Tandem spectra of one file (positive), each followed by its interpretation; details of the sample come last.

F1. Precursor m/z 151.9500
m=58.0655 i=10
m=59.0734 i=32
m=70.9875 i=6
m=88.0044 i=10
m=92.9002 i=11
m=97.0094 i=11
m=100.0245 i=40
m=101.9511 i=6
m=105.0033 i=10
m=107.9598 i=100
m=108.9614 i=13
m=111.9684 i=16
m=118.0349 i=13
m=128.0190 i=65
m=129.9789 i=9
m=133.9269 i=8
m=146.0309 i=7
Reads as inorganic or metal-containing ion. This scan alone may not settle the call. (p = 0.78). Observed at 15 s.

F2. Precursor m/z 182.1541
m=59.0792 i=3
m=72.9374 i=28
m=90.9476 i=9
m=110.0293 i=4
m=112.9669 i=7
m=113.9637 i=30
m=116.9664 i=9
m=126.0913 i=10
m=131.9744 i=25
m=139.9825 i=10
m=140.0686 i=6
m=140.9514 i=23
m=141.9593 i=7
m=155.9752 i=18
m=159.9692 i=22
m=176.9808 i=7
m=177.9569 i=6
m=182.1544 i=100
Tentative composition C11H20NO+. This ion alone may not settle the call. Some main peaks are unassigned, so the spectrum may be mixed. Observed at 203 s.

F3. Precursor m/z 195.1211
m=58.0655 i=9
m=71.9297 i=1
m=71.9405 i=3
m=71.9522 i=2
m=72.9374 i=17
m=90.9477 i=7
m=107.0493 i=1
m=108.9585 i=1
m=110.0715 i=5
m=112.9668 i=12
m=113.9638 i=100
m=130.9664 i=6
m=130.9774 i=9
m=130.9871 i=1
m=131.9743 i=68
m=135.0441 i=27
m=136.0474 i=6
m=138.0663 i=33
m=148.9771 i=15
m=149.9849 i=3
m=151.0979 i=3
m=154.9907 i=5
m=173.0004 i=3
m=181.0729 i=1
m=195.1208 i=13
Tentative composition C11H16NO2+. The selected precursor is its M+1 isotope peak. Observed at 494 s.

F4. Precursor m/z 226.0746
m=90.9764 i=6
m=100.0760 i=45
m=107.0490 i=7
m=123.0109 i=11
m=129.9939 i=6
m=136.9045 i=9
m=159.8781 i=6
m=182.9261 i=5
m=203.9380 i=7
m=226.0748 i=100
Ranked ion formulas (unconfirmed): C7H16NO5S+ 0.28. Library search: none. Observed at 17 s.

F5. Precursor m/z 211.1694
m=57.0703 i=48 C4H9+
m=59.0496 i=13 C3H7O+
m=63.0648 i=6
m=80.9481 i=11
m=84.9602 i=9
m=85.0285 i=35 C4H5O2+
m=97.0649 i=100 C6H9O+
m=119.0223 i=6
m=128.9512 i=10
m=134.8335 i=8
m=137.0960 i=13 C9H13O+ (C4H10O lost)
m=141.0912 i=11 C8H13O2+ (C5H10 lost)
m=146.9612 i=14
m=155.1067 i=36 C9H15O2+ (C4H8 lost)
m=211.1691 i=66 precursor
Ion C13H23O2+, likely [M+H]+ of C13H22O2; structure open. Likely class: Organooxygen compounds. (p = 0.87). Observed at 344 s.

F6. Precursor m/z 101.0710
m=55.0548 i=4
m=56.9654 i=2
m=59.0609 i=100 C2H7N2+ (C2H2O lost)
m=59.9308 i=3
m=60.0449 i=26 C2H6NO+ (C2H3N lost)
m=61.0289 i=1
m=72.0813 i=3
m=88.0233 i=2
m=101.0711 i=4 precursor
Ion C4H9N2O+, likely [M+H]+ of C4H8N2O; structure open. (p = 0.79). Observed at 521 s.
Chance of each structure for C4H8N2O [M+H]+: N-(1-aminoethenyl)acetamide, C=C(N)NC(C)=O: 0.19; N-(methyliminomethyl)acetamide, CN=CNC(C)=O: 0.07; other: 0.74

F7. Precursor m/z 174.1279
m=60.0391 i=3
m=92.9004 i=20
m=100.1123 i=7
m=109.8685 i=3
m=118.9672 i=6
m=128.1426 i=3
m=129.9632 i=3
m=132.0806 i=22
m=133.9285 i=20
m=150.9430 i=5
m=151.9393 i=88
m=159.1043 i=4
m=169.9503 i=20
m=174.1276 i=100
Composition C12H16N+; not identified further. This scan alone may not settle the call. Some main peaks are unassigned, so the spectrum may be mixed. Observed at 538 s.

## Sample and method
MS platform: Q Exactive
Study design: Reference standards of bile acids and related lipids were analysed by LC-MS/MS to build a spectral library. Runs are individual standards, standard mixes, blanks and washes, so no biological comparison is designed.
Run type: blank
Method: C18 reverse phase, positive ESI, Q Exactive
Title: ONR Primary Bile acids
Accession: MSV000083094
